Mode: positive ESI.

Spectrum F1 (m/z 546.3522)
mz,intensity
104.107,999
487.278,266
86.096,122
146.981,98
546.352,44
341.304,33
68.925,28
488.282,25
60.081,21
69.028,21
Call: Ion C26H54NNaO7P+, likely [M+Na]+ of C26H54NO7P; structure open. Confidence 0.99. Energy setting: 27.5.
Peak assignments: m/z 86.096 C5H12N+; m/z 104.107 C5H14NO+; m/z 146.981 C2H5NaO4P+; m/z 487.278 C23H45NaO7P+ (loss of C3H9N); m/z 546.352 C26H54NNaO7P+ (precursor)

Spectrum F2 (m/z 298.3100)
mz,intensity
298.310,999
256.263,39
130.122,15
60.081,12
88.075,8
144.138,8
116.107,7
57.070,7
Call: Ion C19H40NO+, likely [M+H]+ of C19H39NO; structure open. Confidence 0.85. Energy setting: 27.5.
Chance of each structure for C19H39NO [M+H]+: Hexadecanoic acid propylamide, CCCCCCCCCCCCCCCC(=O)NCCC (0.07); N-dodecylheptanamide, CCCCCCCCCCCCNC(=O)CCCCCC (0.03); not listed (0.90)
Peak assignments: m/z 57.070 C4H9+; m/z 60.081 C3H10N+; m/z 88.075 C4H10NO+; m/z 116.107 C6H14NO+; m/z 130.122 C7H16NO+; m/z 144.138 C8H18NO+; m/z 256.263 C16H34NO+ (loss of C3H6); m/z 298.310 C19H40NO+ (precursor)

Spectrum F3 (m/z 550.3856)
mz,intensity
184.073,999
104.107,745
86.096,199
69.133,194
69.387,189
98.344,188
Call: Ion C28H57NO7P+, likely [M+H]+ of C28H56NO7P; structure open. Confidence 0.82. Energy setting: 27.5.
Peak assignments: m/z 86.096 C5H12N+; m/z 104.107 C5H14NO+

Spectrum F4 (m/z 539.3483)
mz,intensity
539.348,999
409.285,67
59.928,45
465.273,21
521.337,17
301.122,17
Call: Ion C27H52N2NaO5S+, likely [M+Na]+ of C27H52N2O5S; structure open. This ion alone may not settle the call. Confidence 0.88. Energy setting: 27.5.
Peak assignments: m/z 301.122 C13H21N2O4S+; m/z 409.285 C21H42N2NaO2S+; m/z 465.273 C23H42N2NaO4S+ (loss of C4H10O); m/z 521.337 C27H50N2NaO4S+ (loss of H2O); m/z 539.348 C27H52N2NaO5S+ (precursor)

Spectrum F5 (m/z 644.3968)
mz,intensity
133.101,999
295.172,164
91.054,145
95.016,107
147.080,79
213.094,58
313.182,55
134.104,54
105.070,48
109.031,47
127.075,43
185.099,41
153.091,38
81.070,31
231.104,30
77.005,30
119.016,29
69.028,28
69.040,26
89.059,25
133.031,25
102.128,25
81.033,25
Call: By mass alone: 133.101 C10H13+, 91.054 C7H7+. Energy setting: 27.5.

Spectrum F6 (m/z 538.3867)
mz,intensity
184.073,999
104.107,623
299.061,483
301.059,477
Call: Tentatively the lipid LPC 19:0 (C27H56NO7P, [M+H]+). Confidence 0.54. Energy setting: 27.5.
Peak assignments: m/z 104.107 C5H14NO+

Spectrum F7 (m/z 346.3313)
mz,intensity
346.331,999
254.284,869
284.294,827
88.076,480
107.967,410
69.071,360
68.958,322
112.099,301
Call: Ion formula probably C20H44NO3+. Confidence 0.89. Energy setting: 27.5.
Peak assignments: m/z 88.076 C4H10NO+; m/z 254.284 C17H36N+ (loss of C3H8O3); m/z 284.294 C18H38NO+ (loss of C2H6O2); m/z 346.331 C20H44NO3+ (precursor)

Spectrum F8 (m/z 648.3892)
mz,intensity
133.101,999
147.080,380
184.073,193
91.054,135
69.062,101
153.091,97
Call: Ion formula probably C39H54NO7+. Confidence 0.55. Energy setting: 27.5.
Peak assignments: m/z 91.054 C7H7+; m/z 133.101 C10H13+; m/z 147.080 C10H11O+; m/z 153.091 C9H13O2+

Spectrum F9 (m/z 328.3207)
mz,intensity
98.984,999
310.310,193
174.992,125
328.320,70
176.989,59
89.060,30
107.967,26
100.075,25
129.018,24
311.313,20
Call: Ion C20H42NO2+, likely [M+H]+ of C20H41NO2; structure open. Much of the strong signal is not assigned to this ion. Energy setting: 27.5.

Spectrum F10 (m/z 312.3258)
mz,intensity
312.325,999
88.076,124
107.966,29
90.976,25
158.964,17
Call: Ion formula probably C20H42NO+. Confidence 0.74. Energy setting: 27.5.
Chance of each structure for C20H41NO [M+H]+: 4-hexadecylmorpholine, CCCCCCCCCCCCCCCCN1CCOCC1 (0.06); N-hexadecylbutanamide, CCCCCCCCCCCCCCCCNC(=O)CCC (0.04); not listed (0.90)
Peak assignments: m/z 88.076 C4H10NO+; m/z 312.325 C20H42NO+ (precursor)

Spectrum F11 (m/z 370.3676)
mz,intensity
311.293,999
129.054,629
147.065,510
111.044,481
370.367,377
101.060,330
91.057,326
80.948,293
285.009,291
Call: [M]+ of C23H48NO2; probably Choline stearate, CCCCCCCCCCCCCCCCCC(=O)OCC[N+](C)(C)C or a near isomer. Energy setting: 27.5.

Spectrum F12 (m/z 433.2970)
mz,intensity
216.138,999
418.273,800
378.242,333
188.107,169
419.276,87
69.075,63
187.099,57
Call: Tentative formulas, best first: C26H42ClN2O+ (85% of fragment height). Energy setting: 27.5.

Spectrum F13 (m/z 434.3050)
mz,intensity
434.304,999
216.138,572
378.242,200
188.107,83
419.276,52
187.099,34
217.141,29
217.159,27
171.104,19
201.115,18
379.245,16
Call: Neutral losses: C4H8 to 378.242. Tentative formulas, best first: C29H40NO2+ (80% of fragment height). Top candidate: [M+H]+ of C29H39NO2. Assuming C29H40NO2+: main product ions: 378.242 C25H32NO2+, 217.159 C15H21O+, 216.138 C14H18NO+, 188.107 C12H14NO+. Energy setting: 27.5.

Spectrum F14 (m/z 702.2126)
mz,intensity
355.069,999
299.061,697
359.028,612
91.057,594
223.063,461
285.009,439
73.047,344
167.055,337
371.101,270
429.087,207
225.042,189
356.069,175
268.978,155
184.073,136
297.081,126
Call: Likely siloxane background ion. Confidence 0.95. Energy setting: 27.5.

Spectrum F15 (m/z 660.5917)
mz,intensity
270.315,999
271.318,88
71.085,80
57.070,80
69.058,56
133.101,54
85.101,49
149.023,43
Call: Ion formula probably C42H78NO4+. Confidence 0.65. Energy setting: 27.5.
Chance of each structure for C42H77NO4 [M+H]+: CCCCCCCCCCCCCCCCCCNC(=O)CCC(C)C1CCC2C3C(O)CC4CC(O)CCC4(C)C3CC(O)C12C (0.19); CCCCCCCCCCCCCCCCCCNC(=O)CCC(C)C1CCC2C3C(O)C(O)C4CC(O)CCC4(C)C3CCC12C (in silico) (0.11); not listed (0.70)
Peak assignments: m/z 57.070 C4H9+; m/z 71.085 C5H11+; m/z 85.101 C6H13+; m/z 133.101 C10H13+; m/z 149.023 C8H5O3+; m/z 270.315 C18H40N+
